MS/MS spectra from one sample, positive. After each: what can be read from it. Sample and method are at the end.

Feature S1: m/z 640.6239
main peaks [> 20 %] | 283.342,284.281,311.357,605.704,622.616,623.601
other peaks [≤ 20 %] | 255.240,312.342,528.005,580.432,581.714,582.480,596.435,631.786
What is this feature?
Best ion formula, uncertain: C40H82NO4+. RT 65.6 min.

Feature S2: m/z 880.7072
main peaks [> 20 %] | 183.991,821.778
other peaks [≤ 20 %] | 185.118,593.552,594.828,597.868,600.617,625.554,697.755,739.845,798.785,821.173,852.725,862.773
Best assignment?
Best ion formula, uncertain: C52H97NO7P+. What was isolated is the M+2 isotope of that ion. RT 64.9 min.

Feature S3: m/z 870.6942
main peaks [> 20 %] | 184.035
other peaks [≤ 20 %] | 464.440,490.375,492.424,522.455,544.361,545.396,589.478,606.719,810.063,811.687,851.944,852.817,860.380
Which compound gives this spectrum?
Best ion formula, uncertain: C50H97NO8P+. This scan alone may not settle the call. RT 65.0 min.

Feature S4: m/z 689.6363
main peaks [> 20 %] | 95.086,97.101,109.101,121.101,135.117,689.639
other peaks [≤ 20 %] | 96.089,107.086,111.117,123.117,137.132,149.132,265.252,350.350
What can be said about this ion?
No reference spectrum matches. Formula candidates: C45H86O2P+ 0.12. By mass alone: 149.132 C11H17+, 137.132 C10H17+, 135.117 C10H15+, 123.117 C9H15+, 121.101 C9H13+, 111.117 C8H15+, 109.101 C8H13+, 107.086 C8H11+, 97.101 C7H13+, 95.086 C7H11+. RT 66.1 min.

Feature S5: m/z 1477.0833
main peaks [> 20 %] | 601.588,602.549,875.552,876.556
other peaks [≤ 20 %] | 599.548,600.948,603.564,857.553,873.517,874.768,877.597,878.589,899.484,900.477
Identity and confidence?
Best ion formula, uncertain: C81H156NO17P2+. Some main peaks are unassigned, so the spectrum may be mixed. RT 66.5 min.

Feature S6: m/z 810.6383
main peaks [> 20 %] | 146.982,184.073 [C5H15NO4P+],264.268 [C18H34N+]
other peaks [≤ 20 %] | 95.086 [C7H11+],97.101 [C7H13+],109.101 [C8H13+],120.966,125.000 [C2H6O4P+],135.116 [C10H15+],207.998,337.274 [C21H37O3+],363.290 [C23H39O3+],605.530,751.564 [C44H80O7P+ loss of C3H9N]
What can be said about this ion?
Best ion formula, uncertain: C47H89NO7P+. Another ion of the same compound would help confirm this. (p = 0.67). RT 63.8 min.

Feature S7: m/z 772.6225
main peaks [> 20 %] | 184.124 [C14H16+•],713.842
other peaks [≤ 20 %] | 281.326,469.388,504.539,521.280,533.780,535.070,577.255,578.126,654.655,737.482,742.871,754.660
Annotation?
Best ion formula, uncertain: C44H87NO7P+. (p = 0.55). RT 65.3 min.

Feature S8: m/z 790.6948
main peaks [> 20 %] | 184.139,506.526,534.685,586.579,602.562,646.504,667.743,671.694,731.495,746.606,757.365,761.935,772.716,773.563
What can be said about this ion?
Best ion formula, uncertain: C49H92NO6+. This scan alone may not settle the call. RT 67.1 min.

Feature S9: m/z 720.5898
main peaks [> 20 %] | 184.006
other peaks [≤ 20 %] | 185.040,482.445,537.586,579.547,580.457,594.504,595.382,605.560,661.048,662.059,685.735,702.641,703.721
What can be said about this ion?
Best ion formula, uncertain: C40H83NO7P+. This scan alone may not settle the call. RT 67.8 min.

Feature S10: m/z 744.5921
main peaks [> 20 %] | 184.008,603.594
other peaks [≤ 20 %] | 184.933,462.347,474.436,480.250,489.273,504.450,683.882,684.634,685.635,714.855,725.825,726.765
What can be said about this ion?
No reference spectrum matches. Formula candidates: C42H83NO7P+ 0.19. RT 65.0 min.

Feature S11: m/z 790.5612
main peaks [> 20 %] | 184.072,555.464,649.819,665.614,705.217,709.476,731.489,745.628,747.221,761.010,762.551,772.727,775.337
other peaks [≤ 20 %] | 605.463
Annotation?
Best ion formula, uncertain: C42H81NO10P+. This scan alone may not settle the call. RT 65.4 min.

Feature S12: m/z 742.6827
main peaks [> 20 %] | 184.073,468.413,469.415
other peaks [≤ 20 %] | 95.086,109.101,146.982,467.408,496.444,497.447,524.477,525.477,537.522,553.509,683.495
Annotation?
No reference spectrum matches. No confident formula. By mass alone: 109.101 C8H13+, 95.086 C7H11+. RT 67.9 min.

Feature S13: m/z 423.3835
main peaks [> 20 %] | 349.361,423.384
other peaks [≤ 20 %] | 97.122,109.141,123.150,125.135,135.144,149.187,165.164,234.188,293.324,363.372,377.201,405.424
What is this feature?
Composition C27H51O3+; not identified further. This scan alone may not settle the call. RT 65.9 min.

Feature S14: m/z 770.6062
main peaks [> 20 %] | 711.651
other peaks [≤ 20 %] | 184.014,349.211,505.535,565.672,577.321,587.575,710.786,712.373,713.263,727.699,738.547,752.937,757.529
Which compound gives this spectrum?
Best ion formula, uncertain: C44H85NO7P+. Some main peaks are unassigned, so the spectrum may be mixed. RT 64.0 min.

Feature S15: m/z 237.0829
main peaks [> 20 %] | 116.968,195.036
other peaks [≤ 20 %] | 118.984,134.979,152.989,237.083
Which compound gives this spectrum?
Likely calcium adduct ion: CaC8H21O3S+. (p = 0.93). RT 66.2 min.

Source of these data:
Organism or sample type: Homo sapiens
MS platform: LTQ Orbitrap Velos
Preparation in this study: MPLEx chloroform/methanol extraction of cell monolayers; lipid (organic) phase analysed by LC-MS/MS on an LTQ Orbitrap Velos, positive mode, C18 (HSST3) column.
Strain: Calu-3
Extract: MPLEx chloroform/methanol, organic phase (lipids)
Material: cultured lung cells, lipid extract
Treatment: mock infection
Time: 36 h
Method: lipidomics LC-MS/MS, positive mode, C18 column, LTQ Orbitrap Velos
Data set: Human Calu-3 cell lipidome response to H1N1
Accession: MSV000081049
